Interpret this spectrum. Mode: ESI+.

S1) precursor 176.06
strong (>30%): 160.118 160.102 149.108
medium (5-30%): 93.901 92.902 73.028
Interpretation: Likely inorganic or metal-containing ion. This scan alone may not settle the call. Confidence 0.78. Elutes at 16.0 min.

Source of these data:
MS platform: ABI Sciex 5600 TripleTOF
Run type: standard
This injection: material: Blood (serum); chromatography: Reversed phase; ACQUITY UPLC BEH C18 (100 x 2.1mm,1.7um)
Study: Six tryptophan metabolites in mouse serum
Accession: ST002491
